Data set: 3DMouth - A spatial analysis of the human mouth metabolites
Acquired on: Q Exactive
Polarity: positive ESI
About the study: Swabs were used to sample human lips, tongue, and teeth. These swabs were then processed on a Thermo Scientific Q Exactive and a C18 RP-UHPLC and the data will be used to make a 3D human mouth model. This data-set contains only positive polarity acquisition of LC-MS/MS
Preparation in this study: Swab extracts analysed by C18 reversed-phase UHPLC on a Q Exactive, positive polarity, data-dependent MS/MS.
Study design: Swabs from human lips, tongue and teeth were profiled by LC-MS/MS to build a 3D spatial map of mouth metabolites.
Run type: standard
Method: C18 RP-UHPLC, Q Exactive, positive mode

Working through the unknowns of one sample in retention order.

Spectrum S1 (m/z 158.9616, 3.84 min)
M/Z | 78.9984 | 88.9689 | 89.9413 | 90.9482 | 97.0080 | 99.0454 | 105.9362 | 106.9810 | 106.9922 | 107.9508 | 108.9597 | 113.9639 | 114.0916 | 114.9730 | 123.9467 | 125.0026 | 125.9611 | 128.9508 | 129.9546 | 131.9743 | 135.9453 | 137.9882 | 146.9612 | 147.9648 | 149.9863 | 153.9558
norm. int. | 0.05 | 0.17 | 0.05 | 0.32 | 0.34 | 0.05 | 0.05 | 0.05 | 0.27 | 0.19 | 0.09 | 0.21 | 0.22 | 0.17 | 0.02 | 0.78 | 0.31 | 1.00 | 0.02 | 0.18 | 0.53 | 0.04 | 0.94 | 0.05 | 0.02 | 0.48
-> Likely inorganic or metal-containing ion.

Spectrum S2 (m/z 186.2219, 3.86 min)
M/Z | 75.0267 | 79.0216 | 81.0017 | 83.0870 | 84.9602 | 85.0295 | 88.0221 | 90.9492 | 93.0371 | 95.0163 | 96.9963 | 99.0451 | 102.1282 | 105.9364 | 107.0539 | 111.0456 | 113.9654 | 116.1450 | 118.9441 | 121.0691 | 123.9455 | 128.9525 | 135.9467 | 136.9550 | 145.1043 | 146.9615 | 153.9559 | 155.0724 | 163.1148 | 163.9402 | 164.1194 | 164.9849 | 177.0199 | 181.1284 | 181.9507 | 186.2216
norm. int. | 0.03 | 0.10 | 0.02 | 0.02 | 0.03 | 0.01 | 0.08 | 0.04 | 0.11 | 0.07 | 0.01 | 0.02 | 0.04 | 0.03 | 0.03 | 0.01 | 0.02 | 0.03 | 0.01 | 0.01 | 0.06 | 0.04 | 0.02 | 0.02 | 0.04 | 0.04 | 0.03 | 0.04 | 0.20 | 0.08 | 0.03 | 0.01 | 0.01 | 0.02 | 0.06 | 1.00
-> Tentative composition C12H28N+. Possibly formed in the source.

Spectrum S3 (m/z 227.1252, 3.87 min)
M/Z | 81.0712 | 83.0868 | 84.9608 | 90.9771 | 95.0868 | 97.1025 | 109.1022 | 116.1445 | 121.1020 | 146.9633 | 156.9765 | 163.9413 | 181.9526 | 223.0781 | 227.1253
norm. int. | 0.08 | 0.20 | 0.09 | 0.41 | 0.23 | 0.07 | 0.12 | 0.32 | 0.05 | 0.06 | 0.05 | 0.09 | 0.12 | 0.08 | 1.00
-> Likely inorganic or metal-containing ion. A better scan would help confirm this.

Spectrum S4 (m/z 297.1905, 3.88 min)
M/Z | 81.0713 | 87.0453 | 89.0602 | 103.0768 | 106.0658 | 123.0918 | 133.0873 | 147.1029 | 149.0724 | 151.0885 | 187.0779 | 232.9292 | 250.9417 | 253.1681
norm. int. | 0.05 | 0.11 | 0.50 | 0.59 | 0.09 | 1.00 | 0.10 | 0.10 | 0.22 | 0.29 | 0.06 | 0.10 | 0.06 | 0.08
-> Tentative composition C13H29O7+. Some main peaks are unassigned, so the spectrum may be mixed.

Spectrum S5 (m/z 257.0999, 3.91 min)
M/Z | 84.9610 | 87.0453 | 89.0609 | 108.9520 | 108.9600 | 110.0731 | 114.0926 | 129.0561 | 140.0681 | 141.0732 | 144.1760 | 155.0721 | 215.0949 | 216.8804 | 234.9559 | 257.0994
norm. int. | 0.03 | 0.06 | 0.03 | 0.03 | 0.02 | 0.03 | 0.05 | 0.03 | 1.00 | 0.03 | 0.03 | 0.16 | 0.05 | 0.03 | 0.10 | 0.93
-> Ion formula C10H18NaO6+; adduct and structure open. This ion alone may not settle the call.

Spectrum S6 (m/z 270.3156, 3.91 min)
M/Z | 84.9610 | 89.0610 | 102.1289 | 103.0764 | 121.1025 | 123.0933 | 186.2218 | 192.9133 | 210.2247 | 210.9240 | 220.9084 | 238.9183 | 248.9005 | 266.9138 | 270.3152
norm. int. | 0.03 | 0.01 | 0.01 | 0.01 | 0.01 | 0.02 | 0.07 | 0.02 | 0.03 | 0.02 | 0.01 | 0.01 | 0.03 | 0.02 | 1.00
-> Ion formula C18H40N+; adduct and structure open. A better scan would help confirm this.

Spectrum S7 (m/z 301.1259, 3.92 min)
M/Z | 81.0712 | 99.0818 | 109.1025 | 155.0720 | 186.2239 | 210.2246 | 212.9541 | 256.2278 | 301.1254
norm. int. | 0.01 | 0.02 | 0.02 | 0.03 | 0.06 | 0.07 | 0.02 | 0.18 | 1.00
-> Small ions: 109.1025 C8H13+, 81.0712 C6H9+. No formula scored well. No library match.

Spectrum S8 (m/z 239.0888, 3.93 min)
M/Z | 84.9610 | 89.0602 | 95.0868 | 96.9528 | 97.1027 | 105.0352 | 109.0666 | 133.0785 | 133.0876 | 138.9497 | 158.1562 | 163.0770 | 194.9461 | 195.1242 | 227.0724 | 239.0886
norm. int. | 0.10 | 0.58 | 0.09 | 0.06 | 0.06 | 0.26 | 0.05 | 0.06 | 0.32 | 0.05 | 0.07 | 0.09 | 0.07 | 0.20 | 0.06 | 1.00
label | - | C4H9O2+ | C7H11+ | - | C7H13+ | C7H5O+ | C7H9O+ | - | C6H13O3+ | - | - | C10H11O2+ | - | - | - | C10H16NaO5+ precursor
-> [M+Na]+ of C10H16O5; best candidate, uncertain: Lactone G (AA-DEG), O=C1CCCCC(=O)OCCOCCO1. This ion alone may not settle the call.

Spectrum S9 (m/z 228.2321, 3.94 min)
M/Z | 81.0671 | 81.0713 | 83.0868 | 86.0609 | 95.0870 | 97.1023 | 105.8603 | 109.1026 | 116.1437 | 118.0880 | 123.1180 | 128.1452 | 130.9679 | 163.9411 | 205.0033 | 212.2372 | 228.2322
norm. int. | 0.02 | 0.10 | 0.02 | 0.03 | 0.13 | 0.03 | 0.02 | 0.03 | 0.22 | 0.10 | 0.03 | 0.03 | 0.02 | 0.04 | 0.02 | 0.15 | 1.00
label | - | C6H9+ | C6H11+ | C4H8NO+ | C7H11+ | C7H13+ | - | C8H13+ | C7H18N+ | - | C9H15+ | C8H18N+ | - | - | - | - | C14H30NO+ precursor
-> Tentative composition C14H30NO+. A better scan would help confirm this.

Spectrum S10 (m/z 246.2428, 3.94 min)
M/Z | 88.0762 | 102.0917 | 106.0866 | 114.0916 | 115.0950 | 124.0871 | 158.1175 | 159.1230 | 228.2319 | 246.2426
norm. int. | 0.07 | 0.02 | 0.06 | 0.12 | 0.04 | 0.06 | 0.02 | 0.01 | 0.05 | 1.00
label | C4H10NO+ | C5H12NO+ | C4H12NO2+ | C6H12NO+ | - | - | - | - | C14H30NO+ | C14H32NO2+ precursor
-> Tentative composition C14H32NO2+.
Chance of each structure for C14H28O2 [M+NH4]+: Myristic acid, CCCCCCCCCCCCCC(=O)O (30%) | not listed (70%)

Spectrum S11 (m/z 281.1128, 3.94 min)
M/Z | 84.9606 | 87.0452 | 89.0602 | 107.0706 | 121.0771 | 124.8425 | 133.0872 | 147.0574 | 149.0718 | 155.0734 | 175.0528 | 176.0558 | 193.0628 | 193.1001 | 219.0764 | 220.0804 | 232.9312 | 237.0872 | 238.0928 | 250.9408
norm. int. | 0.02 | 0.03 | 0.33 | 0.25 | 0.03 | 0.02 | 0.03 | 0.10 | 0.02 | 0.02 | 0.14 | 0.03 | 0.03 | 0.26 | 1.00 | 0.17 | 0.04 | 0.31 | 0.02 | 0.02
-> Formula candidates: C13H17N2O5+ 0.53. If right, neutral C13H16N2O5, [M+H]+. If C13H17N2O5+: fragments: 237.0872 C11H13N2O4+, 219.0764 C11H11N2O3+, 193.1001 C10H13N2O2+, 175.0528 C9H7N2O2+, 147.0574 C8H7N2O+, 107.0706 C4H11O3+, 89.0602 C4H9O2+. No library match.

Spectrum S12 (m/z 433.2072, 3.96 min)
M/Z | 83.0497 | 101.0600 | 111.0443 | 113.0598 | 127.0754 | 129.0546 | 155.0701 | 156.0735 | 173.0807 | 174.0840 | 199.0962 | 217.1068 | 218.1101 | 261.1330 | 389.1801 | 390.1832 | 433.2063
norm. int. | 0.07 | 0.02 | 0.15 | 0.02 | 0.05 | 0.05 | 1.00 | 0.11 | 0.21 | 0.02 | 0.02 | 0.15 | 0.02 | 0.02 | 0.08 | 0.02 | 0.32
label | C5H7O+ | - | C6H7O2+ | - | C7H11O2+ | C6H9O3+ | C8H11O3+ | - | C8H13O4+ | - | - | C10H17O5+ | - | - | C18H29O9+ | - | C20H33O10+ precursor
-> [M+H]+ of C20H32O10; best candidate, uncertain: 1,4,7,14,17,20-hexaoxacyclohexacosane-8,13,21,26-tetrone, O=C1CCCCC(=O)OCCOCCOC(=O)CCCCC(=O)OCCOCCO1. Class: Carboxylic acids and derivatives.
Chance of each structure for C20H32O10 [M+H]+: 1,4,7,14,17,20-hexaoxacyclohexacosane-8,13,21,26-tetrone, O=C1CCCCC(=O)OCCOCCOC(=O)CCCCC(=O)OCCOCCO1 (67%) | not listed (33%)

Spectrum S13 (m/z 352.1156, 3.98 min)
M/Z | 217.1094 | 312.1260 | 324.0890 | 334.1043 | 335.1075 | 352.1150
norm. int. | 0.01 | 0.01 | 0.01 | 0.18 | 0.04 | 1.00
label | - | C18H18NO4+ | C16H15NNaO5+ | C18H17NNaO4+ | - | C18H19NNaO5+ precursor
-> Ion C18H19NNaO5+, likely [M+Na]+ of C18H19NO5; structure open.

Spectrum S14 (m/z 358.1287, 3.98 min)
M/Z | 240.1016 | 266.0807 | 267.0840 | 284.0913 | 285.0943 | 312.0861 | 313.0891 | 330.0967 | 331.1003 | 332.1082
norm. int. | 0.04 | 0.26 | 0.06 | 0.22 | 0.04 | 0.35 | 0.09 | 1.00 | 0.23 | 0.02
label | - | C16H12NO3+ | - | C16H14NO4+ | - | C17H14NO5+ | - | C17H16NO6+ | - | -
-> Ion C19H20NO6+, likely [M+H]+ of C19H19NO6; structure open.
Chance of each structure for C19H19NO6 [M+H]+: CCOC(=O)c1cn2c(cc1=O)-c1cc3c(cc1CC2)OCC(O)CO3 (10%) | not listed (90%)

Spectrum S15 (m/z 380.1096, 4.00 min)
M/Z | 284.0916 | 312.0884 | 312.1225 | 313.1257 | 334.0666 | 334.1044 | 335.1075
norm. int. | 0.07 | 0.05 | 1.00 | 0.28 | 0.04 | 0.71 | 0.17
label | - | - | - | - | C17H13NNaO5+ | C18H17NNaO4+ | -
-> Tentative composition C19H19NNaO6+. This ion alone may not settle the call.
